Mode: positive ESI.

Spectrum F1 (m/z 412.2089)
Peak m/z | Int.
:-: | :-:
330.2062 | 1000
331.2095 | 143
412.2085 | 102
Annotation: Ion C22H31NNaO5+, likely [M+Na]+ of C22H31NO5; structure open. This scan alone may not settle the call. RT 5.4 min.
Annotated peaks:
  330.2062 C20H28NO3+
  412.2085 C22H31NNaO5+ precursor

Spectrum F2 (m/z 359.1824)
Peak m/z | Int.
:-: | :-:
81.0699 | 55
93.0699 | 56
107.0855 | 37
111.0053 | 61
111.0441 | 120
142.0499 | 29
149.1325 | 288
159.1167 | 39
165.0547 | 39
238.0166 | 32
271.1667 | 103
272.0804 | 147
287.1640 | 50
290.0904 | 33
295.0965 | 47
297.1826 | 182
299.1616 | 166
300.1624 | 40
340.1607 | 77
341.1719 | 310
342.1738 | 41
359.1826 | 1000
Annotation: Ion C19H28NaO5+, likely [M+Na]+ of C19H28O5; structure open. RT 5.5 min.
Annotated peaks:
  81.0699 C6H9+
  93.0699 C7H9+
  107.0855 C8H11+
  111.0053 C3H4NaO3+
  111.0441 C6H7O2+
  149.1325 C11H17+
  159.1167 C12H15+
  165.0547 C9H9O3+
  271.1667 C16H24NaO2+
  287.1640 C18H23O3+
  297.1826 C18H26NaO2+
  299.1616 C17H24NaO3+
  341.1719 C19H26NaO4+
  359.1826 C19H28NaO5+ precursor

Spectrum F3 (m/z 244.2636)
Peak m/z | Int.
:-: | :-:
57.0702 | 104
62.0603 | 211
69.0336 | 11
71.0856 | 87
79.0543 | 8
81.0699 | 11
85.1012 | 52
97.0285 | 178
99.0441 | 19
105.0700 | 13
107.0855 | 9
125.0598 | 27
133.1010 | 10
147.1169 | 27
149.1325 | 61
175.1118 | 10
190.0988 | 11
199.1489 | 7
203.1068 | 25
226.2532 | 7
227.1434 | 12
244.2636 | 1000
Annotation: [M+H]+ of C15H33NO; a weak lead is 2-(tridecan-2-ylamino)ethanol, CCCCCCCCCCCC(C)NCCO or something close to it. RT 5.5 min.
Ranked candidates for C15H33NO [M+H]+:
  0.36 2-(tridecan-2-ylamino)ethanol, CCCCCCCCCCCC(C)NCCO
  0.64 none of these
Annotated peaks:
  57.0702 C4H9+
  62.0603 C2H8NO+
  71.0856 C5H11+
  81.0699 C6H9+
  85.1012 C6H13+
  244.2636 C15H34NO+ precursor

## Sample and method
Organism or sample type: Alternaria
Mass spectrometer: Q Exactive
Study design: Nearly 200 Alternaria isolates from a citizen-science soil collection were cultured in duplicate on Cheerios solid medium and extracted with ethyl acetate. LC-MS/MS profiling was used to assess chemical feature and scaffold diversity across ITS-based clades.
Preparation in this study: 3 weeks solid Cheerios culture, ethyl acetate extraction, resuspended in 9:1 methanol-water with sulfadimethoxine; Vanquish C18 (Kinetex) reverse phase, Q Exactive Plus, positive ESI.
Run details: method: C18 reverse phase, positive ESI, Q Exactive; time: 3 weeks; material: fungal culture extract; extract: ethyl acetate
Project: Chemical and Genetic Fungal Diversity
Tags: LCMS, ALTERNARIA
